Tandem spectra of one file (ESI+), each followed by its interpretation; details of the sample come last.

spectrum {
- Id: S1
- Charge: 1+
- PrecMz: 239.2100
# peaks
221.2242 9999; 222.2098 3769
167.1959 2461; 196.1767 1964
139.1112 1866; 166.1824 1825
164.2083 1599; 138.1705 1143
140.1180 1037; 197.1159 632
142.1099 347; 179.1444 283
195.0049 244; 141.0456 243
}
Composition C14H27N2O+; not identified further. A better scan would help confirm this. Some main peaks are unassigned, so the spectrum may be mixed. It comes off at 75.2 min.

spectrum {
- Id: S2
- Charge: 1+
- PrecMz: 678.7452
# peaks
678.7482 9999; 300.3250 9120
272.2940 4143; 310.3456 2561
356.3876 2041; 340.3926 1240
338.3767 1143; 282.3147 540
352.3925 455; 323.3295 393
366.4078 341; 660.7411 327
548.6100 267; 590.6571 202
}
Candidate ion formulas, none certain: C46H96NO+ (score 0.69, explains 95%). Under C46H96NO+: fragment formulas: 356.3876 C23H50NO+, 352.3925 C24H50N+, 340.3926 C23H50N+, 338.3767 C23H48N+, 323.3295 C22H43O+, 310.3456 C21H44N+, 300.3250 C19H42NO+, 282.3147 C19H40N+, 272.2940 C17H38NO+. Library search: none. It comes off at 75.2 min.

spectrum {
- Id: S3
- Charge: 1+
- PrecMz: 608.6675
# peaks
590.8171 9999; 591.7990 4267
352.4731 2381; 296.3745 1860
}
Reads as inorganic or metal-containing ion. A better scan would help confirm this. It comes off at 75.3 min.

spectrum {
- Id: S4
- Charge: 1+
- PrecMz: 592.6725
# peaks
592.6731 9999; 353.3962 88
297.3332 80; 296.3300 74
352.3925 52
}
Ion formula probably C41H86N+. A better scan would help confirm this. It comes off at 75.3 min.

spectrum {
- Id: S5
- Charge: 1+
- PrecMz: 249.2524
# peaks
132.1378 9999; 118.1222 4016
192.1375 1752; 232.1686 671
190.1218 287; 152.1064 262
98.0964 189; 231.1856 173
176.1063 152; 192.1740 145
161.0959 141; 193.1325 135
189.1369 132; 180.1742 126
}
Small ions: 132.1378 C7H18NO+, 118.1222 C6H16NO+. No formula scored well. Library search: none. It comes off at 75.3 min.

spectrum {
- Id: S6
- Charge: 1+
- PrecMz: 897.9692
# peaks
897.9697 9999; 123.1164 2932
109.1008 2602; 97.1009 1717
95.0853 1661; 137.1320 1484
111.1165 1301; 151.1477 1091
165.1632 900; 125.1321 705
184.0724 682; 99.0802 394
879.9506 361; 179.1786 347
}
Small ions: 165.1632 C12H21+, 151.1477 C11H19+, 137.1320 C10H17+, 125.1321 C9H17+, 123.1164 C9H15+, 111.1165 C8H15+, 109.1008 C8H13+, 97.1009 C7H13+, 95.0853 C7H11+. No formula scored well. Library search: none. It comes off at 75.3 min.

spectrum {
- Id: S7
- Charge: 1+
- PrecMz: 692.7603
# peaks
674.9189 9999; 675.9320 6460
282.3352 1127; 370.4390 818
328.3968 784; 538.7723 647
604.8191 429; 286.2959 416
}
Reads as inorganic or metal-containing ion. A better scan would help confirm this. It comes off at 75.4 min.

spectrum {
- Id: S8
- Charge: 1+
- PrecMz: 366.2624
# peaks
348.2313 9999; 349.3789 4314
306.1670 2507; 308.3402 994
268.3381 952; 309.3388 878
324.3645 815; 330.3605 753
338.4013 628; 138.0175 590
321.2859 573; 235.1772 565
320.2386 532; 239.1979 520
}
Ion formula probably C21H36NO4+. It comes off at 75.9 min.

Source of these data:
Organism: Homo sapiens
Instrument: LTQ Orbitrap Velos
Time: 36 h
Method: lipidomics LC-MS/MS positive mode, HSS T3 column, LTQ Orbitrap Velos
Treatment: mock infection
Material: primary human airway epithelial cells
Title: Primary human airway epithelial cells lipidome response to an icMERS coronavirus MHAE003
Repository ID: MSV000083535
